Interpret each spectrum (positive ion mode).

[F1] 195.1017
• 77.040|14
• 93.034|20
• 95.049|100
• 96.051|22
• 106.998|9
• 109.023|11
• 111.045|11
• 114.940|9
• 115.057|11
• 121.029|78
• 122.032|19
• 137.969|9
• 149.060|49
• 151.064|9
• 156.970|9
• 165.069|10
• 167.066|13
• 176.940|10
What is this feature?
C11H15O3+; most likely C11H14O3 as [M+H]+. No structure assigned. It comes off at 5.9 min.
Possible structures for C11H14O3 [M+H]+ (probability): 23% Butyl paraben, CCCCOC(=O)c1ccc(O)cc1 | 5% Isobutyl 4-hydroxybenzoate, CC(C)COC(=O)c1ccc(O)cc1 | 4% butyl 7-oxabicyclo[4.1.0]hepta-2,4-diene-1-carboxylate, CCCCOC(=O)C12C=CC=CC1O2 | 3% Ethyl 4-ethoxybenzoate, CCOC(=O)c1ccc(OCC)cc1 | 65% not listed
Annotated peaks: m/z 149.060 C9H9O2+ (C2H6O lost) | m/z 121.029 C7H5O2+ (C4H10O lost) | m/z 111.045 C6H7O2+ (C5H8O lost) | m/z 95.049 C6H7O+ (C5H8O2 lost) | m/z 93.034 C6H5O+ (C5H10O2 lost)

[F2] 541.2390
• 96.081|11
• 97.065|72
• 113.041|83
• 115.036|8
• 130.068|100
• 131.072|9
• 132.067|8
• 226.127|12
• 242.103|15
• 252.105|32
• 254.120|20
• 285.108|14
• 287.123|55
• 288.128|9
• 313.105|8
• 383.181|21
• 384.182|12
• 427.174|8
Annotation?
Best ion formula, uncertain: C26H41N2O6S2+. It comes off at 5.7 min.
Possible structures for C26H40N2O6S2 [M+H]+ (probability): 20% CC1(C)CC1C(=O)NC(=CCCCCSSCCCCC=C(NC(=O)C1CC1(C)C)C(=O)O)C(=O)O (in silico) | 80% not listed
Annotated peaks: m/z 427.174 C25H31O2S2+ (CH10N2O4 lost) | m/z 383.181 C19H31N2O2S2+ (C7H10O4 lost) | m/z 313.105 C14H21N2O2S2+ | m/z 254.120 C13H20NO2S+ | m/z 252.105 C13H18NO2S+ | m/z 226.127 C8H20NO6+ | m/z 130.068 C6H12NS+ | m/z 113.041 C6H9S+ | m/z 97.065 C6H9O+ | m/z 96.081 C6H10N+

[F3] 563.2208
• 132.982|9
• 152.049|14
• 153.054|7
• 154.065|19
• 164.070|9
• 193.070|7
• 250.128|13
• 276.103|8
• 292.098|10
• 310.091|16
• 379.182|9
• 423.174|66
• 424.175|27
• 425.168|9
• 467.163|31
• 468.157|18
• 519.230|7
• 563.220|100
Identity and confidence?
Best ion formula, uncertain: C26H40N2NaO6S2+. Another ion of the same compound would help confirm this. It comes off at 5.7 min.
Annotated peaks: m/z 563.220 precursor | m/z 519.230 C25H40N2NaO4S2+ (CO2 lost) | m/z 193.070 C7H13O6+ | m/z 164.070 C9H10NO2+ | m/z 132.982 C4H2N2NaS+

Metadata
Instrument: maXis
Sample: run type: standard; material: 137 standards mixture; dose: 5uM; method: maXis, positive mode
Dataset: 137 Standards maXis No Background Positive
Repository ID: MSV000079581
